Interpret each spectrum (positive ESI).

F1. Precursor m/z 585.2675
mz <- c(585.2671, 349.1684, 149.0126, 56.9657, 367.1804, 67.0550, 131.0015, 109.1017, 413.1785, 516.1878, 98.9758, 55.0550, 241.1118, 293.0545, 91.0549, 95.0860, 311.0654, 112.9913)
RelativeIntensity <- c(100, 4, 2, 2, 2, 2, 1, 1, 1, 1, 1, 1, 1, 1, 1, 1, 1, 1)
By mass alone: 109.1017 C8H13+, 95.0860 C7H11+. Energy setting: 27.5.

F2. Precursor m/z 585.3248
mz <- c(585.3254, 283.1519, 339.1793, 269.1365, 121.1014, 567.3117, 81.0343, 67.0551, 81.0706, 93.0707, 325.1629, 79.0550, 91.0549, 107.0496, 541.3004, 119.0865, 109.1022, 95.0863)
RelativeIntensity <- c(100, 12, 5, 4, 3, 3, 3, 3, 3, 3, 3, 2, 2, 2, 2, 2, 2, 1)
By mass alone: 121.1014 C9H13+, 107.0496 C7H7O+. Energy setting: 27.5.

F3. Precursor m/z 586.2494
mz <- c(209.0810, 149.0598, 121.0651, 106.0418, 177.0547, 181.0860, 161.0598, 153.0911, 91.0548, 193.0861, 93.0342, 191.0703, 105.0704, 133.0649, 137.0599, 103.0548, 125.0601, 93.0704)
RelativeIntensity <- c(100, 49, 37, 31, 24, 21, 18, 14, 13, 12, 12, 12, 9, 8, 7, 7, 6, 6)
[M+NH4]+ of C27H36O13; a weak lead is Citrusin B, COc1cc(C(O)C(CO)Oc2c(OC)cc(C=CCO)cc2OC)ccc1OC1OC(CO)C(O)C(O)C1O or something close to it. Energy setting: 27.5.
Ranked candidates for C27H36O13 [M+NH4]+: 0.29 Citrusin B, COc1cc(C(O)C(CO)Oc2c(OC)cc(C=CCO)cc2OC)ccc1OC1OC(CO)C(O)C(O)C1O; 0.11 Guaiacylglycerol beta-sinapyl ether 7-O-glucoside, COc1cc(C(OC2OC(CO)C(O)C(O)C2O)C(CO)Oc2c(OC)cc(C=CCO)cc2OC)ccc1O; 0.03 COc1cc(C(O)C(CO)Oc2c(OC)cc(C=CCOC3OC(CO)C(O)C(O)C3O)cc2OC)ccc1O; 0.57 none of these
Fragment ions: 91.0548 C7H7+; 93.0342 C6H5O+; 93.0704 C7H9+; 103.0548 C8H7+; 105.0704 C8H9+; 106.0418 C7H6O+•; 121.0651 C8H9O+; 125.0601 C7H9O2+; 133.0649 C9H9O+; 137.0599 C8H9O2+; 149.0598 C9H9O2+; 153.0911 C9H13O2+; 161.0598 C10H9O2+; 177.0547 C10H9O3+; 181.0860 C10H13O3+; 191.0703 C11H11O3+; 193.0861 C11H13O3+; 209.0810 C11H13O4+

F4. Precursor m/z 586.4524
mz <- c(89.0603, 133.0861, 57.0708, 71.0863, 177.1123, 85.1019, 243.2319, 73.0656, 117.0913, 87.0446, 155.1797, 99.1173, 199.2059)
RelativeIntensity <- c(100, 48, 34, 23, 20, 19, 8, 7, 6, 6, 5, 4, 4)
[M+NH4]+ of C29H60O10; a weak lead is CCCCCCCCCCCOCCOCCOCCOCCOCCOCCOCCOCCOCCO or something close to it. Likely class: Organooxygen compounds. Energy setting: 27.5.
Ranked candidates for C29H60O10 [M+NH4]+: 0.62 CCCCCCCCCCCOCCOCCOCCOCCOCCOCCOCCOCCOCCO; 0.38 none of these
Fragment ions: 57.0708 C4H9+; 71.0863 C5H11+; 73.0656 C4H9O+; 85.1019 C6H13+; 87.0446 C4H7O2+; 89.0603 C4H9O2+; 99.1173 C7H15+; 117.0913 C6H13O2+; 133.0861 C6H13O3+; 155.1797 C11H23+; 177.1123 C8H17O4+; 199.2059 C13H27O+; 243.2319 C15H31O2+

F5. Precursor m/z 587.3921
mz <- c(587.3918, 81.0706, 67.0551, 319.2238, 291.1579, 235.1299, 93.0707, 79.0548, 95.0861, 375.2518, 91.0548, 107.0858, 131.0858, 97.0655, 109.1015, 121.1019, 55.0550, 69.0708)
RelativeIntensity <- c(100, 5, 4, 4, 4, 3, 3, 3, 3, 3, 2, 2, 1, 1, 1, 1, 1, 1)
Tentative composition C33H56NaO7+. Energy setting: 27.5.
Fragment ions: 55.0550 C4H7+; 67.0551 C5H7+; 69.0708 C5H9+; 79.0548 C6H7+; 81.0706 C6H9+; 91.0548 C7H7+; 93.0707 C7H9+; 95.0861 C7H11+; 97.0655 C6H9O+; 107.0858 C8H11+; 109.1015 C8H13+; 121.1019 C9H13+; 131.0858 C10H11+; 235.1299 C12H20NaO3+; 291.1579 C15H24NaO4+; 375.2518 C21H36NaO4+; 587.3918 precursor

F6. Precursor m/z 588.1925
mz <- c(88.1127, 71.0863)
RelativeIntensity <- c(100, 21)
By mass alone: 88.1127 C5H14N+. Ranked ion formulas (unconfirmed): C25H34NO15+ (score 0.81, explains 75%). Energy setting: 27.5.

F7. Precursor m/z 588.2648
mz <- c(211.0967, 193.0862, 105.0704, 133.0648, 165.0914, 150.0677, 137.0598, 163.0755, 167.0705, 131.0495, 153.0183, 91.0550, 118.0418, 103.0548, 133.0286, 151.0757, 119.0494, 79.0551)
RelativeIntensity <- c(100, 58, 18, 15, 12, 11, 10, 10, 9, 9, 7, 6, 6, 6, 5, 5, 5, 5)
[M+NH4]+ of C27H38O13; a weak lead is COc1cc(C(O)C(CO)Oc2c(OC)cc(CCCO)cc2OC)ccc1OC1OC(CO)C(O)C(O)C1O or something close to it. Likely class: Lignan glycosides. Energy setting: 27.5.
Fragment ions: 79.0551 C6H7+; 91.0550 C7H7+; 103.0548 C8H7+; 105.0704 C8H9+; 119.0494 C8H7O+; 131.0495 C9H7O+; 133.0286 C8H5O2+; 133.0648 C9H9O+; 137.0598 C8H9O2+; 150.0677 C9H10O2+•; 151.0757 C9H11O2+; 153.0183 C7H5O4+; 163.0755 C10H11O2+; 165.0914 C10H13O2+; 167.0705 C9H11O3+; 193.0862 C11H13O3+; 211.0967 C11H15O4+

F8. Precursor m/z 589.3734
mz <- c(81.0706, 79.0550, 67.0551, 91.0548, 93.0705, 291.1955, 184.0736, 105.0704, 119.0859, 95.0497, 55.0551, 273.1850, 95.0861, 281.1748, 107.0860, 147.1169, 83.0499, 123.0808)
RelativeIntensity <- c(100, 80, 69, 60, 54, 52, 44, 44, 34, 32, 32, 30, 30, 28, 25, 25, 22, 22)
By mass alone: 147.1169 C11H15+, 123.0808 C8H11O+, 119.0859 C9H11+, 107.0860 C8H11+, 105.0704 C8H9+, 95.0861 C7H11+, 95.0497 C6H7O+, 93.0705 C7H9+, 91.0548 C7H7+. Commonly read as 91.0548 (benzyl or tropylium), though other structures fit. Energy setting: 27.5.

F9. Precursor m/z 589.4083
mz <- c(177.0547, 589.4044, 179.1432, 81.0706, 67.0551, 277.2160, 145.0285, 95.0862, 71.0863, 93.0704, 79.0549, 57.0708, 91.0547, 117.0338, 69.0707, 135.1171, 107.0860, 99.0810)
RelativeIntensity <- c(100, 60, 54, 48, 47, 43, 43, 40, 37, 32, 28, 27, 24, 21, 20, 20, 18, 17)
By mass alone: 135.1171 C10H15+, 107.0860 C8H11+, 99.0810 C6H11O+, 95.0862 C7H11+, 93.0704 C7H9+, 91.0547 C7H7+. Commonly read as 91.0547 (benzyl or tropylium), though other structures fit. Energy setting: 27.5.

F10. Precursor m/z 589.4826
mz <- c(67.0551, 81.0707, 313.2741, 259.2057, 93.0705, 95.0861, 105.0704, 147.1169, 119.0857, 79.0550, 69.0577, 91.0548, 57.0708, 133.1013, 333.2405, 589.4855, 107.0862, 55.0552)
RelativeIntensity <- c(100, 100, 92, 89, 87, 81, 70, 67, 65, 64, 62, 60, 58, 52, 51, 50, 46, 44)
By mass alone: 147.1169 C11H15+, 133.1013 C10H13+, 119.0857 C9H11+, 107.0862 C8H11+, 105.0704 C8H9+, 95.0861 C7H11+, 93.0705 C7H9+, 91.0548 C7H7+. Commonly read as 91.0548 (benzyl or tropylium), though other structures fit. Energy setting: 27.5.

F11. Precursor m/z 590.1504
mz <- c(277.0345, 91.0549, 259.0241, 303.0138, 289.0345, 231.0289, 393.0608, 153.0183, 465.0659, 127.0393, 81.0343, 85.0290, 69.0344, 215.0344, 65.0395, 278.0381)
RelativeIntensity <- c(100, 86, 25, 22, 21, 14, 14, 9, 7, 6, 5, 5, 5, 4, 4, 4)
Tentative composition C27H28NO14+. Likely class: Tannins. Energy setting: 27.5.
Fragment ions: 65.0395 C5H5+; 69.0344 C4H5O+; 81.0343 C5H5O+; 85.0290 C4H5O2+; 91.0549 C7H7+; 127.0393 C6H7O3+; 153.0183 C7H5O4+; 215.0344 C12H7O4+; 231.0289 C12H7O5+; 259.0241 C13H7O6+; 277.0345 C13H9O7+; 289.0345 C14H9O7+; 393.0608 C21H13O8+; 465.0659 C20H17O13+

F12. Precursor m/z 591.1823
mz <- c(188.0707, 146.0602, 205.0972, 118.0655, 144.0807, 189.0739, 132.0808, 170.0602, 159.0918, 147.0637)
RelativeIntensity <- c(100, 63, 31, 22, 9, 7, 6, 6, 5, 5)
By mass alone: 144.0807 C10H10N+, 132.0808 C9H10N+, 118.0655 C8H8N+. Energy setting: 27.5.

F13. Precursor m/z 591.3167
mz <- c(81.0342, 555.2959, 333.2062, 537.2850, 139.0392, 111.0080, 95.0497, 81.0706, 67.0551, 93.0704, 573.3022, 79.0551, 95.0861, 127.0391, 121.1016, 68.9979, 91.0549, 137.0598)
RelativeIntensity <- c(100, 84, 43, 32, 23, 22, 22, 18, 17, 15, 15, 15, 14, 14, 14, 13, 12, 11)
C32H47O10+; most likely C32H46O10 as [M+H]+. No structure assigned. Energy setting: 27.5.
Fragment ions: 67.0551 C5H7+; 68.9979 C3HO2+; 79.0551 C6H7+; 81.0342 C5H5O+; 81.0706 C6H9+; 91.0549 C7H7+; 93.0704 C7H9+; 95.0497 C6H7O+; 95.0861 C7H11+; 111.0080 C5H3O3+; 121.1016 C9H13+; 127.0391 C6H7O3+; 137.0598 C8H9O2+; 139.0392 C7H7O3+; 333.2062 C20H29O4+; 537.2850 C32H41O7+ (3 H2O lost); 555.2959 C32H43O8+ (2 H2O lost)

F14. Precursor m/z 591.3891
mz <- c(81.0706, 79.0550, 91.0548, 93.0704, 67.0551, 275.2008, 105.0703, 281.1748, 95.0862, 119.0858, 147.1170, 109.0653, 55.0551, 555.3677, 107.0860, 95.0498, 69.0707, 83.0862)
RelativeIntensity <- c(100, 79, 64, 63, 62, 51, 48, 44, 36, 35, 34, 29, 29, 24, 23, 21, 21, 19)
C34H55O8+; most likely C34H54O8 as [M+H]+. No structure assigned. Energy setting: 27.5.
Fragment ions: 55.0551 C4H7+; 67.0551 C5H7+; 69.0707 C5H9+; 79.0550 C6H7+; 81.0706 C6H9+; 83.0862 C6H11+; 91.0548 C7H7+; 93.0704 C7H9+; 95.0498 C6H7O+; 95.0862 C7H11+; 105.0703 C8H9+; 107.0860 C8H11+; 109.0653 C7H9O+; 119.0858 C9H11+; 147.1170 C11H15+; 275.2008 C18H27O2+; 281.1748 C16H25O4+; 555.3677 C34H51O6+ (2 H2O lost)

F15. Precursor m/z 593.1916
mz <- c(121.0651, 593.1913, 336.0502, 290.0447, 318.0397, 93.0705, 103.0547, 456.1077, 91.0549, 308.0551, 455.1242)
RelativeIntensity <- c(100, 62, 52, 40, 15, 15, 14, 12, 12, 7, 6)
Tentative composition C34H29N2O8+. Energy setting: 27.5.
Fragment ions: 91.0549 C7H7+; 93.0705 C7H9+; 103.0547 C8H7+; 121.0651 C8H9O+; 308.0551 C17H10NO5+; 336.0502 C18H10NO6+; 455.1242 C26H19N2O6+; 456.1077 C26H18NO7+; 593.1913 precursor

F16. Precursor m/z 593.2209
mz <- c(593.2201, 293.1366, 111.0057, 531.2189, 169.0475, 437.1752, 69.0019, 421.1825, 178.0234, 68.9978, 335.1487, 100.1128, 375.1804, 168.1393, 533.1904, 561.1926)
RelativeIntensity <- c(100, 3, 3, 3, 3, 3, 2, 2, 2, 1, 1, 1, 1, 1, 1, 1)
Tentative composition C27H38NaO13+. Energy setting: 27.5.
Fragment ions: 68.9978 C3HO2+; 111.0057 C3H4NaO3+; 169.0475 C6H10NaO4+; 178.0234 C7H7NaO4+•; 293.1366 C14H22NaO5+; 335.1487 C18H23O6+; 375.1804 C21H27O6+; 593.2201 precursor

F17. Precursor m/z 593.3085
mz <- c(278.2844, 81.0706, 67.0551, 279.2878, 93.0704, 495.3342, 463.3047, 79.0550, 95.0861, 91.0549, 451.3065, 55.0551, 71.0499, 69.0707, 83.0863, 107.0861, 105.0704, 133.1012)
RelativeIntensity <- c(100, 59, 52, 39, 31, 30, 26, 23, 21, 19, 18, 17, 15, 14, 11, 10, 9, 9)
By mass alone: 133.1012 C10H13+, 107.0861 C8H11+, 105.0704 C8H9+, 95.0861 C7H11+, 93.0704 C7H9+. Energy setting: 27.5.

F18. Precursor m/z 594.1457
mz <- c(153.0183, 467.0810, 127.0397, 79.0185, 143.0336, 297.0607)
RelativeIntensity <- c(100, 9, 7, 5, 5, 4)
[M+NH4]+ of C26H24O15; a weak lead is O=C(OCC1OC(Oc2ccc(O)cc2)C(O)C(O)C1OC(=O)c1cc(O)c(O)c(O)c1)c1cc(O)c(O)c(O)c1 or something close to it. Energy setting: 27.5.
Ranked candidates for C26H24O15 [M+NH4]+: 0.09 O=C(OCC1OC(Oc2ccc(O)cc2)C(O)C(OC(=O)c2cc(O)c(O)c(O)c2)C1O)c1cc(O)c(O)c(O)c1 (in silico); 0.07 2,6-di-O-galloylarbutin, O=C(OCC1OC(Oc2ccc(O)cc2)C(OC(=O)c2cc(O)c(O)c(O)c2)C(O)C1O)c1cc(O)c(O)c(O)c1; 0.05 O=C(OCC1OC(Oc2ccc(O)cc2)C(O)C(O)C1OC(=O)c1cc(O)c(O)c(O)c1)c1cc(O)c(O)c(O)c1; 0.79 none of these
Fragment ions: 79.0185 C5H3O+; 127.0397 C6H7O3+; 143.0336 C6H7O4+; 153.0183 C7H5O4+; 297.0607 C13H13O8+

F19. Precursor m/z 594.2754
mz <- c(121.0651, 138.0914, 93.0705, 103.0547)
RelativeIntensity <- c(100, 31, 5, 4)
Ranked ion formulas (unconfirmed): C26H44NO14+ (score 0.82, explains 86%). Top candidate: [M+NH4]+ of C26H40O14. Assuming C26H44NO14+: main product ions: 121.0651 C8H9O+, 103.0547 C8H7+, 93.0705 C7H9+. Energy setting: 27.5.

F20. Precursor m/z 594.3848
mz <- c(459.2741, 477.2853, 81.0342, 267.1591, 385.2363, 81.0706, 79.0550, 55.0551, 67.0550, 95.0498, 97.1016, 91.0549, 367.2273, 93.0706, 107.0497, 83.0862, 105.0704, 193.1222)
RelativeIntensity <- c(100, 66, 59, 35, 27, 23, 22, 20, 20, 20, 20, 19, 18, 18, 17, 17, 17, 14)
By mass alone: 107.0497 C7H7O+, 105.0704 C8H9+, 97.1016 C7H13+, 95.0498 C6H7O+. Energy setting: 27.5.

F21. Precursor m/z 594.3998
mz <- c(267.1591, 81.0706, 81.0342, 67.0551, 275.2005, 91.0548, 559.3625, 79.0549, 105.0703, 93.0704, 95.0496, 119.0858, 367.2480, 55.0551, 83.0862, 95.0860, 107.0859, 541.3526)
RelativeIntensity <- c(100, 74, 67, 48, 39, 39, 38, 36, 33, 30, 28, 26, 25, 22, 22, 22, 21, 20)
Tentative composition C33H56NO8+. Energy setting: 27.5.
Fragment ions: 55.0551 C4H7+; 67.0551 C5H7+; 79.0549 C6H7+; 81.0342 C5H5O+; 81.0706 C6H9+; 83.0862 C6H11+; 91.0548 C7H7+; 93.0704 C7H9+; 95.0496 C6H7O+; 95.0860 C7H11+; 105.0703 C8H9+; 107.0859 C8H11+; 119.0858 C9H11+; 267.1591 C15H23O4+; 275.2005 C18H27O2+; 367.2480 C21H35O5+; 541.3526 C33H49O6+ (2 H2O + NH3 lost); 559.3625 C33H51O7+ (H2O + NH3 lost)

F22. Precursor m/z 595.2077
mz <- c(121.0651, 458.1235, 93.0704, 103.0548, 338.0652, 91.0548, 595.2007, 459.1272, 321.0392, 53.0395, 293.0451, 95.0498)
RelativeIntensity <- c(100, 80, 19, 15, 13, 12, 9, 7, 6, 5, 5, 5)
C34H31N2O8+; most likely C34H30N2O8 as [M+H]+. No structure assigned. Energy setting: 27.5.
Ranked candidates for C34H30N2O8 [M+H]+: 0.48 Cannabisin A, O=C(NCCc1ccc(O)cc1)c1cc2cc(O)c(O)cc2c(-c2ccc(O)c(O)c2)c1C(=O)NCCc1ccc(O)cc1; 0.52 none of these
Fragment ions: 53.0395 C4H5+; 91.0548 C7H7+; 93.0704 C7H9+; 95.0498 C6H7O+; 103.0548 C8H7+; 121.0651 C8H9O+; 293.0451 C17H9O5+; 458.1235 C26H20NO7+

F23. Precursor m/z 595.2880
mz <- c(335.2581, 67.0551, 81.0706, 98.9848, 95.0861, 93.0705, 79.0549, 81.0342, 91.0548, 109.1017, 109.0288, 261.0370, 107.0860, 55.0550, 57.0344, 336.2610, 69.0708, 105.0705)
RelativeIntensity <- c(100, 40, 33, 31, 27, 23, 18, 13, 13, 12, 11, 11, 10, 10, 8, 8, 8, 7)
A weak lead: LPI 18:3, C27H47O12P, [M+H]+. Energy setting: 27.5.
Fragment ions: 55.0550 C4H7+; 57.0344 C3H5O+; 67.0551 C5H7+; 69.0708 C5H9+; 79.0549 C6H7+; 81.0342 C5H5O+; 81.0706 C6H9+; 91.0548 C7H7+; 93.0705 C7H9+; 95.0861 C7H11+; 98.9848 H4O4P+; 105.0705 C8H9+; 107.0860 C8H11+; 109.0288 C6H5O2+; 109.1017 C8H13+; 261.0370 C6H14O9P+; 335.2581 C21H35O3+

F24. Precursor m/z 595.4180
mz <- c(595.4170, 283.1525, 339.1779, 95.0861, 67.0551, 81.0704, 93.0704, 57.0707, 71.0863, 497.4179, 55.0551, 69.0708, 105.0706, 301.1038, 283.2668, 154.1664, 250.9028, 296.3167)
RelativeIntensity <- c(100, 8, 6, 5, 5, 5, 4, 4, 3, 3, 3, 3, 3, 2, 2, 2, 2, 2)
Tentative composition C32H60NaO8+. Energy setting: 27.5.
Fragment ions: 55.0551 C4H7+; 57.0707 C4H9+; 67.0551 C5H7+; 69.0708 C5H9+; 71.0863 C5H11+; 81.0704 C6H9+; 93.0704 C7H9+; 95.0861 C7H11+; 105.0706 C8H9+; 283.1525 C13H24NaO5+; 339.1779 C16H28NaO6+; 497.4179 C28H58NaO5+ (C4H2O3 lost); 595.4170 precursor

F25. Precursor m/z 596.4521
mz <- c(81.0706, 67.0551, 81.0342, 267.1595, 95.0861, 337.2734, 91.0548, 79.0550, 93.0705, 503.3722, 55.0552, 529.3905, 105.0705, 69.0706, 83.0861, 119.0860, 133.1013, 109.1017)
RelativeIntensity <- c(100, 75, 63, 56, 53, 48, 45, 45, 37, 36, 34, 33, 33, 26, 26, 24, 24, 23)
Tentative composition C34H62NO7+. Energy setting: 27.5.
Fragment ions: 55.0552 C4H7+; 67.0551 C5H7+; 69.0706 C5H9+; 79.0550 C6H7+; 81.0342 C5H5O+; 81.0706 C6H9+; 83.0861 C6H11+; 91.0548 C7H7+; 93.0705 C7H9+; 95.0861 C7H11+; 105.0705 C8H9+; 109.1017 C8H13+; 119.0860 C9H11+; 133.1013 C10H13+; 267.1595 C15H23O4+; 337.2734 C21H37O3+; 529.3905 C33H53O5+ (CH9NO2 lost)

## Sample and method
Source given for the study: Persicaria chinensis
MS platform: Q Exactive
Project: Reference metabolome of Persicaria chinensis, several tissues, redundant spectra removed
